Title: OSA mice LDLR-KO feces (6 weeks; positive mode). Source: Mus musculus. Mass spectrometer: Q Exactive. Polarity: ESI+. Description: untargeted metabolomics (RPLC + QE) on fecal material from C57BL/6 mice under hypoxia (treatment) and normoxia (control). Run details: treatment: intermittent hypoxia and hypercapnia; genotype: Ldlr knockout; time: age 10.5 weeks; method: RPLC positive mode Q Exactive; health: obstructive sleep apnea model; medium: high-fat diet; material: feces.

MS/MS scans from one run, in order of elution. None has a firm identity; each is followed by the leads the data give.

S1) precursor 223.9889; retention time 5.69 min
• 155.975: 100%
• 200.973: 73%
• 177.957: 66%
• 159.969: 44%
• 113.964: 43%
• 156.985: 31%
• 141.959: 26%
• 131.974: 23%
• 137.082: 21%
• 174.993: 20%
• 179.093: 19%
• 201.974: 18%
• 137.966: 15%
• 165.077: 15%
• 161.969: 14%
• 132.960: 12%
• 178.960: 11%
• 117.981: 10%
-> Reads as inorganic or metal-containing ion.

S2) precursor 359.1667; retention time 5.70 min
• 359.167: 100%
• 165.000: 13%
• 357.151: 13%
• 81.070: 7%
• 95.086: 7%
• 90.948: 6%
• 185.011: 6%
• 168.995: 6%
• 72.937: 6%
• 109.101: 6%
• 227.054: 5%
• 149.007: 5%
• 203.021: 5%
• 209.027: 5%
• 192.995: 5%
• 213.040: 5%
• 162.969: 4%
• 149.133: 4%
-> Reads as metal adduct ion.

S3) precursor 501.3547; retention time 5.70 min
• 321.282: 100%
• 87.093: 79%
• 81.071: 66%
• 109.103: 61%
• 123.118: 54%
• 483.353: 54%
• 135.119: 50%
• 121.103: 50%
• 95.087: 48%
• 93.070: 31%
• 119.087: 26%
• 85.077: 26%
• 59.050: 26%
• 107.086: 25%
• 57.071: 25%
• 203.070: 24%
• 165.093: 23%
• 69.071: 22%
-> The ion is C29H50NaO5+. A better scan would help confirm this.

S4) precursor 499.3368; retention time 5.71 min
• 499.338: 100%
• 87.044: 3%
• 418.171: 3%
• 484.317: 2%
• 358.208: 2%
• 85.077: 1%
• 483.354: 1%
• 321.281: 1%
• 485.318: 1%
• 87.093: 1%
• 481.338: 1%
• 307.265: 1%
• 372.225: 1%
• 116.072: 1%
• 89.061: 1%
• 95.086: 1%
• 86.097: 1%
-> Small ions: 95.086 C7H11+, 89.061 C4H9O2+, 87.093 C4H11N2+, 87.044 C4H7O2+, 86.097 C5H12N+, 85.077 C4H9N2+. Possible markers: 89.061 (polyethylene glycol unit), 86.097 (leucine or isoleucine immonium).

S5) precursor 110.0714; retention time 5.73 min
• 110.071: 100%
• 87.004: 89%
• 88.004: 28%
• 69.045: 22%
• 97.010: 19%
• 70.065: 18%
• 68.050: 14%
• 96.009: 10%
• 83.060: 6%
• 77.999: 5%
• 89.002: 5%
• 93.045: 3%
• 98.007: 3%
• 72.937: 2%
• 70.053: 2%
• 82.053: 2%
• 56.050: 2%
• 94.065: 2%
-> The ion is C5H8N3+. A better scan would help confirm this.

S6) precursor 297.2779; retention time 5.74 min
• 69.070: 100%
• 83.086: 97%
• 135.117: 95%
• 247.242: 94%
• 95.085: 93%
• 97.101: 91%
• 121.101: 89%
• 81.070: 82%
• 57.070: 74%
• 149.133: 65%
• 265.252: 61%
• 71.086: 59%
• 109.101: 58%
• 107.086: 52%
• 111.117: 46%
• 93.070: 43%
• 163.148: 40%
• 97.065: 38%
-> Tentatively the lipid FA 18:1 methyl ester (C19H36O2, [M+H]+).
Peak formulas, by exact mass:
- 265.252 C18H33O+ (loss of CH4O)
- 247.242 C18H31+ (loss of CH6O2)
- 163.148 C12H19+
- 149.133 C11H17+
- 135.117 C10H15+
- 121.101 C9H13+
- 111.117 C8H15+
- 109.101 C8H13+
- 107.086 C8H11+
- 97.101 C7H13+
- 97.065 C6H9O+
- 95.085 C7H11+
- 93.070 C7H9+
- 83.086 C6H11+
- 81.070 C6H9+
- 71.086 C5H11+
- 69.070 C5H9+
- 57.070 C4H9+

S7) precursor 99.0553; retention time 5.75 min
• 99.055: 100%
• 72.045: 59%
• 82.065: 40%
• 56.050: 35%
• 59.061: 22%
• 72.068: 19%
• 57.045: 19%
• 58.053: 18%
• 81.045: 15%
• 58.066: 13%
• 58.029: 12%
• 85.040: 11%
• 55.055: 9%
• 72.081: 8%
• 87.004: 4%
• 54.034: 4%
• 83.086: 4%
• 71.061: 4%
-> Likely formula C4H6N2O ([M+H]+, ion C4H7N2O+).
Peak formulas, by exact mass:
- 99.055 precursor
- 85.040 C3H5N2O+ (loss of CH2)
- 81.045 C4H5N2+ (loss of H2O)
- 72.045 C3H6NO+ (loss of HCN)
- 71.061 C3H7N2+ (loss of CO)
- 58.029 C2H4NO+ (loss of C2H3N)
- 57.045 C2H5N2+ (loss of C2H2O)
- 56.050 C3H6N+ (loss of HNCO)
- 54.034 C3H4N+ (loss of CH3NO)

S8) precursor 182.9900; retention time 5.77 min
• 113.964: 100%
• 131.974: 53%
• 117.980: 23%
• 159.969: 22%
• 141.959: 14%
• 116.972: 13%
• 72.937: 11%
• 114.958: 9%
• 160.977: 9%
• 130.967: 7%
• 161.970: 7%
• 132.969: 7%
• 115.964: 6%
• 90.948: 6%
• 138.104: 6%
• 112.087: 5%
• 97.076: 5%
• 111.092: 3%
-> Reads as inorganic or metal-containing ion.
